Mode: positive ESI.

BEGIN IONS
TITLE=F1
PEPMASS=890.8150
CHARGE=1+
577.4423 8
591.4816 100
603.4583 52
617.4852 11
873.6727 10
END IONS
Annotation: Tentative composition C56H108NO6+. This scan alone may not settle the call. Observed at 1698 s.

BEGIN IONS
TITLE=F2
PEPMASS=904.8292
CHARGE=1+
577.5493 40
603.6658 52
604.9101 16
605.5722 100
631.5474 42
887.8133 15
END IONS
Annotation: Tentative composition C57H110NO6+. Confidence 0.61. Observed at 1711 s.

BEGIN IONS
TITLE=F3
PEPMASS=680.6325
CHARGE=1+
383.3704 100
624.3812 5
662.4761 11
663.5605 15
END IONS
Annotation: Tentative composition C46H82NO2+. Observed at 1721 s.

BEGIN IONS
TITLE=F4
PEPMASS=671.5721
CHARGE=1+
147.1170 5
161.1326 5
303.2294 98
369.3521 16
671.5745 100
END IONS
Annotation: Tentatively the lipid CE 18:2 (C45H76O2, [M+Na]+). Confidence 0.58. Observed at 1707 s.
Annotated peaks: 671.5745: C45H76NaO2+ (precursor); 369.3521: C27H45+; 303.2294: C18H32NaO2+; 161.1326: C12H17+; 147.1170: C11H15+

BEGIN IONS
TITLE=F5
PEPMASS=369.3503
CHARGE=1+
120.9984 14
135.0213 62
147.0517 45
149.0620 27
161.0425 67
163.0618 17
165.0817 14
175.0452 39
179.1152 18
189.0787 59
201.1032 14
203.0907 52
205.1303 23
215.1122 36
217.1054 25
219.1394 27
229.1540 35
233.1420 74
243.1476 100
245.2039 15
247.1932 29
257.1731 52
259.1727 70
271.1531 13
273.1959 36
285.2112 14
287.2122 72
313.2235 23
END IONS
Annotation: Ion formula C27H45+; adduct and structure open. This scan alone may not settle the call. Much of the strong signal is not assigned to this ion. Observed at 1705 s.

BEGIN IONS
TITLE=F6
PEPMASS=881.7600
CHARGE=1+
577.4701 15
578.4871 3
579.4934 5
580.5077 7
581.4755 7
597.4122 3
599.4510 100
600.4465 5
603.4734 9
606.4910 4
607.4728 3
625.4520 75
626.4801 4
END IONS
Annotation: Ion formula C55H102NaO6+; adduct and structure open. This scan alone may not settle the call. Much of the strong signal is not assigned to this ion. Observed at 1690 s.

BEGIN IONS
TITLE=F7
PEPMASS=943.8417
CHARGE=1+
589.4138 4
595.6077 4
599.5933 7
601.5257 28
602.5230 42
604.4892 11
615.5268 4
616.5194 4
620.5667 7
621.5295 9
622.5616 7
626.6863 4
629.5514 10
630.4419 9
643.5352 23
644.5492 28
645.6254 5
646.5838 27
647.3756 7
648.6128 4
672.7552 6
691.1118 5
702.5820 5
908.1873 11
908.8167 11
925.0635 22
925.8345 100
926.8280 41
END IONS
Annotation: Tentative composition C59H111N2O6+. Another ion of the same compound would help confirm this. Confidence 0.90. Observed at 1697 s.
Annotated peaks: 925.8345: C59H109N2O5+ (H2O lost); 644.5492: C40H72N2O4+•; 629.5514: C41H73O4+

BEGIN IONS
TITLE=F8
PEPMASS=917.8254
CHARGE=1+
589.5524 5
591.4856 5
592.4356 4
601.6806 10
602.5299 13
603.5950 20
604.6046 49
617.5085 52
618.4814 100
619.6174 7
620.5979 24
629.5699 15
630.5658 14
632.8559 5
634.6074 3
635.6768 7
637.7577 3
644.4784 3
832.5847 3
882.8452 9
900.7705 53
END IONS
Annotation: Tentative composition C57H109N2O6+. Another ion of the same compound would help confirm this. Observed at 1695 s.

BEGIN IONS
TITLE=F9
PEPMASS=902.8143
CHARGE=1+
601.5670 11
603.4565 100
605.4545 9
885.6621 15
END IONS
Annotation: Tentative composition C57H108NO6+. This scan alone may not settle the call. Much of the strong signal is not assigned to this ion. Observed at 1705 s.

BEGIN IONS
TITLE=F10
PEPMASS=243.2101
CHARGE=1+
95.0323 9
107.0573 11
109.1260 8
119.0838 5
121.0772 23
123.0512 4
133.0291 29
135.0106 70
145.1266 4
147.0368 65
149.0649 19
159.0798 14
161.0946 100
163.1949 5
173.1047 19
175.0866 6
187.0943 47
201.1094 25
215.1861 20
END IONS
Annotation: Ion formula C18H27+; adduct and structure open. This scan alone may not settle the call. Much of the strong signal is not assigned to this ion. Observed at 1703 s.

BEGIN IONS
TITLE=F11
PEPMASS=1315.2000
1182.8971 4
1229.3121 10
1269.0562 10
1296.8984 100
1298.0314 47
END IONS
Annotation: Tentative composition C90H156NO4+. Another ion of the same compound would help confirm this. Much of the strong signal is not assigned to this ion. Observed at 1701 s.

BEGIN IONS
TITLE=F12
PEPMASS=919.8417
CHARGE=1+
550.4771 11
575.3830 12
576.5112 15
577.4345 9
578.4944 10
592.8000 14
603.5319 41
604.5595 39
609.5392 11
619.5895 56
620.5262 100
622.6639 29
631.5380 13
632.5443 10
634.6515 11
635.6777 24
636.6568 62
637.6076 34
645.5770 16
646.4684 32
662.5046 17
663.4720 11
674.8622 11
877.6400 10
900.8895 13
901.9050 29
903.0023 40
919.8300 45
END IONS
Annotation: Tentative composition C57H111N2O6+. Another ion of the same compound would help confirm this. Observed at 1719 s.

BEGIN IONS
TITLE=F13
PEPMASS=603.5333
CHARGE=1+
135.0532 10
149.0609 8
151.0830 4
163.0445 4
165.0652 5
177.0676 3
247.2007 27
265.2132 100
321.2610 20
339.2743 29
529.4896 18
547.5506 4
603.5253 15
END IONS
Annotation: Ion formula C39H71O4+; adduct and structure open. This scan alone may not settle the call. Much of the strong signal is not assigned to this ion. Observed at 1686 s.

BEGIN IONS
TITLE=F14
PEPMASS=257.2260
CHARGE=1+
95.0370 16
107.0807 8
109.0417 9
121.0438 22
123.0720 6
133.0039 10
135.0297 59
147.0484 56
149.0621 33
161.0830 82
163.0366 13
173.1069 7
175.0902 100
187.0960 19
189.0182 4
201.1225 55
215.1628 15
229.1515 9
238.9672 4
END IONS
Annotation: Ion formula C19H29+; adduct and structure open. This scan alone may not settle the call. Much of the strong signal is not assigned to this ion. Observed at 1703 s.

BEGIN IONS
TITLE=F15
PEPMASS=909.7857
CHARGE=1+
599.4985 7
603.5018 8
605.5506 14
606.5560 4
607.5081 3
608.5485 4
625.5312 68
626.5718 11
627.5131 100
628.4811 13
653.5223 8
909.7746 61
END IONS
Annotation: Ion formula C57H106NaO6+; adduct and structure open. This scan alone may not settle the call. Much of the strong signal is not assigned to this ion. Observed at 1717 s.

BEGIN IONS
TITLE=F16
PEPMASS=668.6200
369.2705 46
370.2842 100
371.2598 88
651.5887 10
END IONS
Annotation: Tentative composition C41H82NO5+. This scan alone may not settle the call. Much of the strong signal is not assigned to this ion. Observed at 1700 s.

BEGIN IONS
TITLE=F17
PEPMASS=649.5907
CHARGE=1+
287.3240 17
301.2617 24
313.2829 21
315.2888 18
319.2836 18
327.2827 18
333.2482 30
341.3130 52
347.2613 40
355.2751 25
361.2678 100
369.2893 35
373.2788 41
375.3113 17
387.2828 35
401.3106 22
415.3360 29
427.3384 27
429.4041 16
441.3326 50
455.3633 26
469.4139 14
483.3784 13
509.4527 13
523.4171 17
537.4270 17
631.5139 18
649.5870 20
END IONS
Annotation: Tentative composition C45H77O2+. This scan alone may not settle the call. Much of the strong signal is not assigned to this ion. Observed at 1703 s.

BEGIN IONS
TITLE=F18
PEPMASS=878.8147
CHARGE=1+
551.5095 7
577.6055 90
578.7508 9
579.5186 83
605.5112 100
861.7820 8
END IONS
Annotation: Tentative composition C55H108NO6+. Observed at 1714 s.

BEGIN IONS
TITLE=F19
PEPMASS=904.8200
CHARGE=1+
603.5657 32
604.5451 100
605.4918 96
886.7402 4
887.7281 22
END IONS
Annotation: Tentative composition C57H108NO6+. What was isolated is the M+2 isotope of that ion. Observed at 1684 s.

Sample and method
Organism: Homo sapiens
Acquired on: LTQ Velos ETD
Sample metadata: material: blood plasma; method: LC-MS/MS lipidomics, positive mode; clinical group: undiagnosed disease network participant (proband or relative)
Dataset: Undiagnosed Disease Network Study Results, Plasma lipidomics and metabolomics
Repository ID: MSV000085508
